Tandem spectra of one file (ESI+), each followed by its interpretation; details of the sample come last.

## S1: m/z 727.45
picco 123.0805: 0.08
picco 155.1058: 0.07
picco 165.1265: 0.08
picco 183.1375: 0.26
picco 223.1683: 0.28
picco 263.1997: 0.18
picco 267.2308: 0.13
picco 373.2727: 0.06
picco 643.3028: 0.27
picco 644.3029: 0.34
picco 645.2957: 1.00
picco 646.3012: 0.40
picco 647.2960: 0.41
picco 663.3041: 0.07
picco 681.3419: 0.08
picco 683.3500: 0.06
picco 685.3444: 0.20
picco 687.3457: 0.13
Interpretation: No confident formula. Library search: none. Retention time: 21.6 min.

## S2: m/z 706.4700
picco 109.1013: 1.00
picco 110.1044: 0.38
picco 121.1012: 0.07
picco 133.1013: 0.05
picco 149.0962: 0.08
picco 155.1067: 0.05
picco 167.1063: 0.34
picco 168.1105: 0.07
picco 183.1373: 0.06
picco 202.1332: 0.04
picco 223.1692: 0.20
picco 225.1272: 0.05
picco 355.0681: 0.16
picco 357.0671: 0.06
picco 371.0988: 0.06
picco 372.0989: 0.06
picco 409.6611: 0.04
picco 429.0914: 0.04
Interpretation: Low-mass fragments fit 133.1013 C10H13+, 121.1012 C9H13+, 109.1013 C8H13+. No confident formula. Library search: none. Retention time: 18.3 min.

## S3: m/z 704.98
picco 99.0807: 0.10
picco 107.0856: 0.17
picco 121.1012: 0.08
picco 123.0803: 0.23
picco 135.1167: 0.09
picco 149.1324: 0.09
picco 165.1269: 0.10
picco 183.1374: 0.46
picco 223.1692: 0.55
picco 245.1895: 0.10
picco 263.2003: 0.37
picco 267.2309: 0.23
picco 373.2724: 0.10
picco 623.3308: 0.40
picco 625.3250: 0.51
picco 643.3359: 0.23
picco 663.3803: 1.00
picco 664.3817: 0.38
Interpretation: Low-mass fragments fit 149.1324 C11H17+, 135.1167 C10H15+, 121.1012 C9H13+, 107.0856 C8H11+, 99.0807 C6H11O+. No confident formula. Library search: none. Retention time: 21.7 min.

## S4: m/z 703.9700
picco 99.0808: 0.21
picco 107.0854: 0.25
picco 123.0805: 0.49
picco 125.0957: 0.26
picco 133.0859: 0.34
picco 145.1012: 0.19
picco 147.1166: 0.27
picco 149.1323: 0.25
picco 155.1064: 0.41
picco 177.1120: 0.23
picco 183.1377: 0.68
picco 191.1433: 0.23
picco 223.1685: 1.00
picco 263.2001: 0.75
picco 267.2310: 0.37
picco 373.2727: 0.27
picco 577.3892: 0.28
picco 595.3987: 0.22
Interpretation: Low-mass fragments fit 145.1012 C11H13+, 107.0854 C8H11+, 99.0808 C6H11O+. No confident formula. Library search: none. Retention time: 21.4 min.

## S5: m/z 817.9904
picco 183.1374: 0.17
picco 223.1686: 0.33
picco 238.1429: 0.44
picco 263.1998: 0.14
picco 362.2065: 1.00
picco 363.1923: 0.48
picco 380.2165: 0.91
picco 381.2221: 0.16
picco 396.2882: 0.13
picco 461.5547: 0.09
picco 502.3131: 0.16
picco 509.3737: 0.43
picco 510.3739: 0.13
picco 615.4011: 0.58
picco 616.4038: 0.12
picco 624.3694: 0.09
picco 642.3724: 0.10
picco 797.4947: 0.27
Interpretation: No confident formula. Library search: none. Retention time: 16.3 min.

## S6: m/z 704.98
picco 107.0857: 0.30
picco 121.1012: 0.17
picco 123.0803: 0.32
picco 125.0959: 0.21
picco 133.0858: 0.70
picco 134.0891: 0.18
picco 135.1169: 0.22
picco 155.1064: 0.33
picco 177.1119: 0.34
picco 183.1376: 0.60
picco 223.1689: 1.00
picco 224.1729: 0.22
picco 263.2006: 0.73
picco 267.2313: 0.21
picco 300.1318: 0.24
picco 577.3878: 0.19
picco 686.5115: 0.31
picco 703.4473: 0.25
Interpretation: Low-mass fragments fit 135.1169 C10H15+, 121.1012 C9H13+, 107.0857 C8H11+. No confident formula. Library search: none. Retention time: 20.8 min.

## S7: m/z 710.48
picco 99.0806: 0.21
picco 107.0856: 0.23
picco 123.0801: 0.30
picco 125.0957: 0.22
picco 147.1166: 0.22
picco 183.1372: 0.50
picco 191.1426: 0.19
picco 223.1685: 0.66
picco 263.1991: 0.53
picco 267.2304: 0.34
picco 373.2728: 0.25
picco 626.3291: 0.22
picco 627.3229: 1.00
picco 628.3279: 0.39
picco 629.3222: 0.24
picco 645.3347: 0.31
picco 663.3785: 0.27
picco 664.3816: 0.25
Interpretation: Low-mass fragments fit 107.0856 C8H11+. No confident formula. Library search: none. Retention time: 21.5 min.

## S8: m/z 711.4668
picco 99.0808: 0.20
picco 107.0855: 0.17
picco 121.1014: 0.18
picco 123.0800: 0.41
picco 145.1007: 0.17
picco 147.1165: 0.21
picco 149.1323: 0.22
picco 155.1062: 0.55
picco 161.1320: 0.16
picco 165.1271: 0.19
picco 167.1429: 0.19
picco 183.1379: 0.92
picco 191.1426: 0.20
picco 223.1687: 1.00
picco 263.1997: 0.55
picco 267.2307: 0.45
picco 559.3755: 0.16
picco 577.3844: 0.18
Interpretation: Low-mass fragments fit 121.1014 C9H13+, 107.0855 C8H11+, 99.0808 C6H11O+. No confident formula. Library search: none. Retention time: 21.5 min.

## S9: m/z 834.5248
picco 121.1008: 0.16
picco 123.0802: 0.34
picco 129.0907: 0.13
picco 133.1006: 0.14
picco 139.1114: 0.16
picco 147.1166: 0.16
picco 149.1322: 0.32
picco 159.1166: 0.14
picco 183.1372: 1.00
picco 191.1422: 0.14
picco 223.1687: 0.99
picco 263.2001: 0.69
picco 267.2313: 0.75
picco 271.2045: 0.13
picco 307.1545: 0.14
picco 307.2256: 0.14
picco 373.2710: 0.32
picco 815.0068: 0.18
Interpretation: No confident formula. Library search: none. Retention time: 17.7 min.

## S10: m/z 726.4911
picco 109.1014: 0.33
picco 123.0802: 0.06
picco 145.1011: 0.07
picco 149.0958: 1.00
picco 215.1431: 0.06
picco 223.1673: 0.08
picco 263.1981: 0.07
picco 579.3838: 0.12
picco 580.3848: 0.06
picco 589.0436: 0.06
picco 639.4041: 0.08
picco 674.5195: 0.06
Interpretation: Low-mass fragments fit 145.1011 C11H13+, 109.1014 C8H13+. No confident formula. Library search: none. Retention time: 21.2 min.

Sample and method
Source: Theonella swinhoei
Acquired on: Q Exactive
Preparation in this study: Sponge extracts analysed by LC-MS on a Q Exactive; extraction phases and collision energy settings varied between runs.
Study: Theonella swinhoei (white chemotype)
MassIVE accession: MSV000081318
